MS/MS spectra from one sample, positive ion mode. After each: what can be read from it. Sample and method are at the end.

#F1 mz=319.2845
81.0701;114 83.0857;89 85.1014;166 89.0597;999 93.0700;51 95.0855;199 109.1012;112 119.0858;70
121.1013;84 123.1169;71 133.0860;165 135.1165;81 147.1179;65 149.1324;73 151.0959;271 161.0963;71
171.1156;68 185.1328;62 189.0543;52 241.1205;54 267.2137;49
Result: Likely Triethylene Glycol Monododecyl Ether, CCCCCCCCCCCCOCCOCCOCCO or a close isomer (C18H38O4, [M+H]+). Likely class: Organooxygen compounds. Estimated probability 0.76. tR 380 s.
Structure candidates for C18H38O4 [M+H]+, most likely first: 0.76 Triethylene Glycol Monododecyl Ether, CCCCCCCCCCCCOCCOCCOCCO | 0.24 something else

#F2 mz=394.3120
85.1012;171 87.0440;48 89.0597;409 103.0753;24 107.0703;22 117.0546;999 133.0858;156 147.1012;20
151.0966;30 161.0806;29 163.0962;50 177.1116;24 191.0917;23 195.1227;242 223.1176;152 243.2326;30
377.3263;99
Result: Low-mass fragments fit 117.0546 C5H9O3+, 89.0597 C4H9O2+, 85.1012 C6H13+. Formula: undetermined. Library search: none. tR 379 s.

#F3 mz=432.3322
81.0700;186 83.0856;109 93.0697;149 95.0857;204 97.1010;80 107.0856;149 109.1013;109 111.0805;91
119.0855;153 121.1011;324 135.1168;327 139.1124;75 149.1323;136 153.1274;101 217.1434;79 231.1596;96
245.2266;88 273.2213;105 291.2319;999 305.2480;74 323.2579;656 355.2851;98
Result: Ion C23H46NO6+, likely [M+NH4]+ of C23H42O6; structure open. Estimated probability 0.98. tR 382 s.

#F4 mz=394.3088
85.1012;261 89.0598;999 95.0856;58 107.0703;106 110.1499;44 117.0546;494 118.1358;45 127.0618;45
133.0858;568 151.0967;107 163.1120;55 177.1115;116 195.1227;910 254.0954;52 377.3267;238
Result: Low-mass fragments fit 163.1120 C11H15O+, 117.0546 C5H9O3+, 107.0703 C4H11O3+, 95.0856 C7H11+, 89.0598 C4H9O2+, 85.1012 C6H13+. Formula: undetermined. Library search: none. tR 380 s.

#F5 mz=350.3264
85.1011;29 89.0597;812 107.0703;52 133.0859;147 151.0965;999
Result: Tentatively 2-[2-(2-tridecoxyethoxy)ethoxy]ethanol, CCCCCCCCCCCCCOCCOCCOCCO or a related isomer (C19H40O4, [M+NH4]+). Estimated probability 0.50. tR 384 s.
Structure candidates for C19H40O4 [M+NH4]+, most likely first: 0.50 2-[2-(2-tridecoxyethoxy)ethoxy]ethanol, CCCCCCCCCCCCCOCCOCCOCCO | 0.09 2-[2-(2-tridecan-2-yloxyethoxy)ethoxy]ethanol, CCCCCCCCCCCC(C)OCCOCCOCCO | 0.41 something else

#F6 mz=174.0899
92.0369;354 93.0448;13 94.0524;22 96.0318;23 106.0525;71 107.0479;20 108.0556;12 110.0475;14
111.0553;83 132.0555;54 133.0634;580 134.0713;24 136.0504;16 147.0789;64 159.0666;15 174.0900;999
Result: Neutral losses: HCN to 147.0789. Low-mass fragments fit 132.0555 C7H6N3+. Formula: undetermined. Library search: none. tR 381 s.

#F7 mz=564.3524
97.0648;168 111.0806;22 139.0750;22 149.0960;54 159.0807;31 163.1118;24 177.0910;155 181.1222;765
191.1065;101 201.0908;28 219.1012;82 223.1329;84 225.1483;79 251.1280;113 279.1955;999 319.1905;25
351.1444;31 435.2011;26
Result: Ion C31H50NO8+, likely [M+NH4]+ of C31H46O8; structure open. Estimated probability 0.72. tR 388 s.

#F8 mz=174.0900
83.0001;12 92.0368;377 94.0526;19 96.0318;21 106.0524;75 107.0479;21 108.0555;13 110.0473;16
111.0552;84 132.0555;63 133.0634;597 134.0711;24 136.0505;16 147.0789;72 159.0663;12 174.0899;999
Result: Neutral losses: HCN to 147.0789. Low-mass fragments fit 132.0555 C7H6N3+. Formula: undetermined. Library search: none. tR 387 s.

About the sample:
Source given for the study: environmental samples
Instrument: Q Exactive
Method: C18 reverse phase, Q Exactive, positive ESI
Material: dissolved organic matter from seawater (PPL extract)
Extract: solid phase extraction (PPL), methanol
Dataset: Lab ETNP 2017 and 2018
Keywords: DOM, marine metabolomes
